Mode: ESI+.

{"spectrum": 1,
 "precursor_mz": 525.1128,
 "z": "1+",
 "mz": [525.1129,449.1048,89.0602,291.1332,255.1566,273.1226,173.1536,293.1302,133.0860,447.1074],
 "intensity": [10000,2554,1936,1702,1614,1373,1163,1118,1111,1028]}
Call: Small ions: 173.1536 C10H21O2+, 133.0860 C6H13O3+, 89.0602 C4H9O2+. Commonly read as 133.0860 (polyethylene glycol unit), 89.0602 (polyethylene glycol unit), though other structures fit. Formula: undetermined. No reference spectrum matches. Retention 5.3 min.

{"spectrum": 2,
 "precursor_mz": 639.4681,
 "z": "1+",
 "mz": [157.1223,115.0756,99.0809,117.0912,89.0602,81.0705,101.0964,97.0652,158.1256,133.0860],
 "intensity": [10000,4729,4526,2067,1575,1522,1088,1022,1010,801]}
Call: Small ions: 157.1223 C9H17O2+, 117.0912 C6H13O2+, 115.0756 C6H11O2+, 99.0809 C6H11O+, 89.0602 C4H9O2+. Commonly read as 89.0602 (polyethylene glycol unit), though other structures fit. Tentative formulas, best first: C33H67O11+, score 0.79. Top candidate: [M+H]+ of C33H66O11. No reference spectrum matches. Retention 5.4 min.

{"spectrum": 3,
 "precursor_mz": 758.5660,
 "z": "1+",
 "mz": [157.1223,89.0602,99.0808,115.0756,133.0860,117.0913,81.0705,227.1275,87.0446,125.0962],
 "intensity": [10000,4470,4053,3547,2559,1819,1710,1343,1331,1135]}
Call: Small ions: 157.1223 C9H17O2+, 133.0860 C6H13O3+, 115.0756 C6H11O2+, 99.0808 C6H11O+, 89.0602 C4H9O2+. Commonly read as 133.0860 (polyethylene glycol unit), 89.0602 (polyethylene glycol unit), though other structures fit. Formula: undetermined. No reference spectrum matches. Retention 5.4 min.

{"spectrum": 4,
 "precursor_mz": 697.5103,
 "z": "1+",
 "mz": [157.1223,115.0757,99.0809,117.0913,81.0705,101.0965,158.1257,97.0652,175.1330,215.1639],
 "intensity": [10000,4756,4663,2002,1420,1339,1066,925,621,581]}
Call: Tentative composition C36H73O12+. Confidence 0.56. Retention 5.5 min.
Structure candidates for C36H72O12 [M+H]+, most likely first: C=CCOCC(C)OCC(C)OCC(C)OCC(C)OCC(C)OCC(C)OCC(C)OCC(C)OCC(C)OCC(C)OCC(C)O (in silico) (0.12); other (0.88)

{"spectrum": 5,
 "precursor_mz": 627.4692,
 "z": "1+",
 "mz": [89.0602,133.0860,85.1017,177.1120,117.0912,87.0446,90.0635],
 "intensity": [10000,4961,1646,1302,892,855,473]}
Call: Tentatively CCCCCCCCCCCCOCCOCCOCCOCCOCCOCCOCCOCCOCCOCCO or a related isomer (C32H66O11, [M+H]+). Likely class: Organooxygen compounds. Confidence 0.56. Retention 5.5 min.
Structure candidates for C32H66O11 [M+H]+, most likely first: CCCCCCCCCCCCOCCOCCOCCOCCOCCOCCOCCOCCOCCOCCO (0.56); other (0.44)

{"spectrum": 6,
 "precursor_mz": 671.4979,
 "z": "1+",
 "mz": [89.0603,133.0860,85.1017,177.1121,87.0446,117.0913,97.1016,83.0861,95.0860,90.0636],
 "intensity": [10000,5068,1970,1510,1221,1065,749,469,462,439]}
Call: Small ions: 133.0860 C6H13O3+, 117.0913 C6H13O2+, 89.0603 C4H9O2+, 87.0446 C4H7O2+, 85.1017 C6H13+. Commonly read as 133.0860 (polyethylene glycol unit), 89.0603 (polyethylene glycol unit), though other structures fit. Formula: undetermined. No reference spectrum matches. Retention 5.5 min.

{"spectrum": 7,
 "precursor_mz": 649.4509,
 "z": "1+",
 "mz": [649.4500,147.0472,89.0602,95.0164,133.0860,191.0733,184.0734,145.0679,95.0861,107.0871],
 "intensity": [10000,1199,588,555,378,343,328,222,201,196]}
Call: Ion formula C32H66NaO11+; adduct and structure open. Another ion of the same compound would help confirm this. Retention 5.5 min.

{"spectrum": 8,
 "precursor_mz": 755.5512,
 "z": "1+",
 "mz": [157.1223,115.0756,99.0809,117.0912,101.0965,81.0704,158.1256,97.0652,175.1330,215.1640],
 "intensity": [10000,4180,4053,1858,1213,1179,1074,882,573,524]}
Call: Fragment formulas: 157.1223 C9H17O2+, 115.0756 C6H11O2+. Tentative composition C39H79O13+. Confidence 0.58. Retention 5.5 min.
Structure candidates for C39H78O13 [M+H]+, most likely first: C=CCOCC(C)OCC(C)OCC(C)OCC(C)OCC(C)OCC(C)OCC(C)OCC(C)OCC(C)OCC(C)OCC(C)OCC(C)O (in silico) (0.12); other (0.88)

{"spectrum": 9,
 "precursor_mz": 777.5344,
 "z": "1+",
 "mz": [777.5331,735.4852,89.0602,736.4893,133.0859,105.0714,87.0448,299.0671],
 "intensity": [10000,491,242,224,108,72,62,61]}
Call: Small ions: 133.0859 C6H13O3+, 89.0602 C4H9O2+. Commonly read as 133.0859 (polyethylene glycol unit), 89.0602 (polyethylene glycol unit), though other structures fit. Formula: undetermined. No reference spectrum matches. Retention 5.6 min.

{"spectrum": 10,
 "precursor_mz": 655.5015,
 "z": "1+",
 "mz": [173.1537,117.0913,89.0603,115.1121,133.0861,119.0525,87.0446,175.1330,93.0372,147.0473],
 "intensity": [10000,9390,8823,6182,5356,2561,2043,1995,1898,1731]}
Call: Small ions: 173.1537 C10H21O2+, 133.0861 C6H13O3+, 117.0913 C6H13O2+, 115.1121 C7H15O+, 89.0603 C4H9O2+. Commonly read as 133.0861 (polyethylene glycol unit), 89.0603 (polyethylene glycol unit), though other structures fit. Formula: undetermined. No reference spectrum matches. Retention 5.6 min.

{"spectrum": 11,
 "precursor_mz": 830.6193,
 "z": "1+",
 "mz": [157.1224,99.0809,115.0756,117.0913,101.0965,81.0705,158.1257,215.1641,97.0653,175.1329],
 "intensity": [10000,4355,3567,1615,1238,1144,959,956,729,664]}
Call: Tentative composition C42H88NO14+. Confidence 0.63. Retention 5.6 min.
Structure candidates for C42H84O14 [M+NH4]+, most likely first: C=CCOCC(C)OCC(C)OCC(C)OCC(C)OCC(C)OCC(C)OCC(C)OCC(C)OCC(C)OCC(C)OCC(C)OCC(C)OCC(C)O (in silico) (0.15); other (0.85)

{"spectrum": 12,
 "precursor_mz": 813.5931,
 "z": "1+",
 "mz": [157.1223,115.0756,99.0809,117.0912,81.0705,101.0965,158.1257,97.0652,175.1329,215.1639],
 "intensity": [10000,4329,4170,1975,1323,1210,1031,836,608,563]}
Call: Ion C42H85O14+, likely [M+H]+ of C42H84O14; structure open. This scan alone may not settle the call. Confidence 0.72. Retention 5.6 min.

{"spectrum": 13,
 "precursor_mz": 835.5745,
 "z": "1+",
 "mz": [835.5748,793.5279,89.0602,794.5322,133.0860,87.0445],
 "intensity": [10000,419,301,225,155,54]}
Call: Losses from the precursor: C3H6 to 793.5279. Ion C42H84NaO14+, likely [M+Na]+ of C42H84O14; structure open. Another ion of the same compound would help confirm this. Confidence 0.70. Retention 5.6 min.

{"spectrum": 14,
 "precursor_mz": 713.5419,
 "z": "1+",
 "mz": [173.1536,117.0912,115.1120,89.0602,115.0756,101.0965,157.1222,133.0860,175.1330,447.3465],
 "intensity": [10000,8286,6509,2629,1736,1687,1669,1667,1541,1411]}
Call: Small ions: 173.1536 C10H21O2+, 117.0912 C6H13O2+, 115.1120 C7H15O+, 115.0756 C6H11O2+, 89.0602 C4H9O2+. Commonly read as 89.0602 (polyethylene glycol unit), though other structures fit. Tentative formulas, best first: C37H77O12+, score 0.68. Top candidate: [M+H]+ of C37H76O12. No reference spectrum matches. Retention 5.7 min.

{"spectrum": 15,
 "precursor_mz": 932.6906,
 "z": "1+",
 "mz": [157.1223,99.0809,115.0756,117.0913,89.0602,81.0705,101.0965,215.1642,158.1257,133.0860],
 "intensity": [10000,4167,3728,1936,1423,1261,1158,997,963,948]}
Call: Small ions: 157.1223 C9H17O2+, 117.0913 C6H13O2+, 115.0756 C6H11O2+, 99.0809 C6H11O+, 89.0602 C4H9O2+. Formula: undetermined. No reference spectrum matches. Retention 5.7 min.

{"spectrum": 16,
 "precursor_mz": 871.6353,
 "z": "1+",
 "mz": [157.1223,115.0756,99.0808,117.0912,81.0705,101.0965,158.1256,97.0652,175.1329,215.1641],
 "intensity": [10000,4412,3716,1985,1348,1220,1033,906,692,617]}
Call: Small ions: 157.1223 C9H17O2+, 117.0912 C6H13O2+, 115.0756 C6H11O2+, 99.0808 C6H11O+, 81.0705 C6H9+. Formula: undetermined. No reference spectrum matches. Retention 5.7 min.

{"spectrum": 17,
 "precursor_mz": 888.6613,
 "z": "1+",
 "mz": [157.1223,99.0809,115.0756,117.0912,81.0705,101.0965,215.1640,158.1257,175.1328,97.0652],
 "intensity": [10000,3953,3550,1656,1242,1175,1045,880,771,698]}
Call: Small ions: 157.1223 C9H17O2+, 117.0912 C6H13O2+, 115.0756 C6H11O2+, 99.0809 C6H11O+, 81.0705 C6H9+. Formula: undetermined. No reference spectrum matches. Retention 5.7 min.

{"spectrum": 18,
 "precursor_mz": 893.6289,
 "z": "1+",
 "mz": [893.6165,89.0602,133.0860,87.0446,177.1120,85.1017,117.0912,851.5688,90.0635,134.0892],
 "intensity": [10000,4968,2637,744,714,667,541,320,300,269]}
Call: Small ions: 133.0860 C6H13O3+, 117.0912 C6H13O2+, 89.0602 C4H9O2+, 87.0446 C4H7O2+, 85.1017 C6H13+. Commonly read as 133.0860 (polyethylene glycol unit), 89.0602 (polyethylene glycol unit), though other structures fit. Formula: undetermined. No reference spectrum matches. Retention 5.7 min.

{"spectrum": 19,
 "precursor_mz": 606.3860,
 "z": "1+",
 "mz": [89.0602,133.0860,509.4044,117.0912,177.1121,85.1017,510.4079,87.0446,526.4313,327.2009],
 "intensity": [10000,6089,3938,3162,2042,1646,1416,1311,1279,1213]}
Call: Losses from the precursor: SO3 to 526.4313. Main product ions: 133.0860 C6H13O3+, 89.0602 C4H9O2+. Ion C27H60NO11S+, likely [M+NH4]+ of C27H56O11S; structure open. Likely class: Organic sulfuric acids and derivatives. Confidence 0.89. Retention 5.7 min.
Structure candidates for C27H56O11S [M+NH4]+, most likely first: CCCCCCCCCCCCCOCCOCCOCCOCCOCCOCCOCCOS(=O)(=O)O (0.47); other (0.53)

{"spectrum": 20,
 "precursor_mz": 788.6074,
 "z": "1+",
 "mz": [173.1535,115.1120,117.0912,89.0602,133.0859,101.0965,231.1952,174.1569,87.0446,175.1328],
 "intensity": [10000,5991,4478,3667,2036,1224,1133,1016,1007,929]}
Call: Ion C40H86NO13+, likely [M+NH4]+ of C40H82O13; structure open. Likely class: Organooxygen compounds. This scan alone may not settle the call. Confidence 0.79. Retention 5.7 min.
Structure candidates for C40H82O13 [M+NH4]+, most likely first: CCCCOCC(C)OCC(C)OCC(C)OCC(C)OCC(C)OCC(C)OCC(C)OCC(C)OCC(C)OCC(C)OCC(C)OCC(C)O (0.40); CCCCOC(C)COC(C)COC(C)COC(C)COC(C)COC(C)COC(C)COC(C)COC(C)COC(C)COC(C)COC(C)CO (0.12); other (0.48)

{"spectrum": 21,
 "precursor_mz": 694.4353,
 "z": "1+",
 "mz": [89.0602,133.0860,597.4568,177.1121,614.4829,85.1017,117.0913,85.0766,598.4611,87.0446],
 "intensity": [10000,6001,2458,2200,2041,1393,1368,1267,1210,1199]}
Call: Small ions: 133.0860 C6H13O3+, 117.0913 C6H13O2+, 89.0602 C4H9O2+, 85.1017 C6H13+, 85.0766 C4H9N2+. Commonly read as 133.0860 (polyethylene glycol unit), 89.0602 (polyethylene glycol unit), though other structures fit. Formula: undetermined. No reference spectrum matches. Retention 5.8 min.

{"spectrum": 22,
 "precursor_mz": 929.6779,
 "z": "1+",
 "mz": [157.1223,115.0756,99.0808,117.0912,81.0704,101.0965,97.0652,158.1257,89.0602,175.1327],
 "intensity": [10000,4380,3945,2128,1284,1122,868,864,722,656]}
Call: Small ions: 157.1223 C9H17O2+, 117.0912 C6H13O2+, 115.0756 C6H11O2+, 99.0808 C6H11O+, 81.0704 C6H9+. Formula: undetermined. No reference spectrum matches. Retention 5.8 min.

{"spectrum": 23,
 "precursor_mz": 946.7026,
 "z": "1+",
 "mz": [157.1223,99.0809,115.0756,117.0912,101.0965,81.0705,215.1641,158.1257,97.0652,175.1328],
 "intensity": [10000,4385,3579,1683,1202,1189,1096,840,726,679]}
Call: Tentative composition C48H100NO16+. Confidence 0.57. Retention 5.8 min.
Structure candidates for C48H96O16 [M+NH4]+, most likely first: C=CCOCC(C)OCC(C)OCC(C)OCC(C)OCC(C)OCC(C)OCC(C)OCC(C)OCC(C)OCC(C)OCC(C)OCC(C)OCC(C)OCC(C)OCC(C)O (in silico) (0.10); C=CCOC(C)COC(C)COC(C)COC(C)COC(C)COC(C)COC(C)COC(C)COC(C)COC(C)COC(C)COC(C)COC(C)COC(C)COC(C)CO (in silico) (0.04); other (0.86)

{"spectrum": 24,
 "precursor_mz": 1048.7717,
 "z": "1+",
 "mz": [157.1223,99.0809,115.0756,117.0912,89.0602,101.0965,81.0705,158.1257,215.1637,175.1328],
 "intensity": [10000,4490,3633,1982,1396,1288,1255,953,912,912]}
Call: Small ions: 157.1223 C9H17O2+, 117.0912 C6H13O2+, 115.0756 C6H11O2+, 99.0809 C6H11O+, 89.0602 C4H9O2+. Formula: undetermined. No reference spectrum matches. Retention 5.8 min.

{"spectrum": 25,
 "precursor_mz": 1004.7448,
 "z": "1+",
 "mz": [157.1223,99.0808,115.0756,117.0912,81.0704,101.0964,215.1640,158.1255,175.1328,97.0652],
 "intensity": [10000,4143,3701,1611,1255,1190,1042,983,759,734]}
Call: Small ions: 157.1223 C9H17O2+, 117.0912 C6H13O2+, 115.0756 C6H11O2+, 99.0808 C6H11O+, 81.0704 C6H9+. Formula: undetermined. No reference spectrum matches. Retention 5.9 min.

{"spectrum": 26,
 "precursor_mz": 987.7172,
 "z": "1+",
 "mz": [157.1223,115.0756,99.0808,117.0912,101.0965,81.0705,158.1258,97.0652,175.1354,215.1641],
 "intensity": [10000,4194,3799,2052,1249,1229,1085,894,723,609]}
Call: Small ions: 157.1223 C9H17O2+, 117.0912 C6H13O2+, 115.0756 C6H11O2+, 101.0965 C6H13O+, 99.0808 C6H11O+. Formula: undetermined. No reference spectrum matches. Retention 5.9 min.

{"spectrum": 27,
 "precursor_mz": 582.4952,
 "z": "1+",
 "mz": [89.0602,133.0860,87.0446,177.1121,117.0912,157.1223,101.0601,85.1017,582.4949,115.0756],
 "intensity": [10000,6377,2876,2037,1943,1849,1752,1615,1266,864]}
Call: Ion C31H68NO8+, likely [M+NH4]+ of C31H64O8; structure open. Confidence 0.77. Retention 5.9 min.
Structure candidates for C31H64O8 [M+NH4]+, most likely first: CCCCCCCCCCCCCCCCCOCCOCCOCCOCCOCCOCCOCCO (0.46); other (0.54)

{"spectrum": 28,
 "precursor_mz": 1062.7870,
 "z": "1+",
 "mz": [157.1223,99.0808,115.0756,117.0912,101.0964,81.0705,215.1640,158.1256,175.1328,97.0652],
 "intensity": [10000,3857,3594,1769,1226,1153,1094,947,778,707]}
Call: Small ions: 157.1223 C9H17O2+, 117.0912 C6H13O2+, 115.0756 C6H11O2+, 101.0964 C6H13O+, 99.0808 C6H11O+. Formula: undetermined. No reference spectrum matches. Retention 5.9 min.

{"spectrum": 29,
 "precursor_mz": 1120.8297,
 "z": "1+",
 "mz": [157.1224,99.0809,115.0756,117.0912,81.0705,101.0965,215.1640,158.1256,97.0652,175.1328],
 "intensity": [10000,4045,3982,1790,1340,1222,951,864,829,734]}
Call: Small ions: 157.1224 C9H17O2+, 117.0912 C6H13O2+, 115.0756 C6H11O2+, 99.0809 C6H11O+, 81.0705 C6H9+. Formula: undetermined. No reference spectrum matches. Retention 6.0 min.

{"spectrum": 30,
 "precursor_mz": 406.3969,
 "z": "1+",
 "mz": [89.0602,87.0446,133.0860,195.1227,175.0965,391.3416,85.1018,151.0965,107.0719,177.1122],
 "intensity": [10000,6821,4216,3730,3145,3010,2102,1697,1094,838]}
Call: Small ions: 151.0965 C6H15O4+, 133.0860 C6H13O3+, 89.0602 C4H9O2+, 87.0446 C4H7O2+, 85.1018 C6H13+. Commonly read as 133.0860 (polyethylene glycol unit), 89.0602 (polyethylene glycol unit), though other structures fit. Formula: undetermined. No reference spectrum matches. Retention 6.1 min.

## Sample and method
Source given for the study: Bike
Mass spectrometer: Q Exactive
Preparation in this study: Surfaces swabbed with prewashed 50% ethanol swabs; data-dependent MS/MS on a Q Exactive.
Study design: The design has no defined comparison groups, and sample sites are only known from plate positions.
Setting: bike and helmet surfaces
Extract: 50% ethanol swab
Material: swab of bike, helmet or lock surface
Study: Wide MS Course Human Habitat Group 1
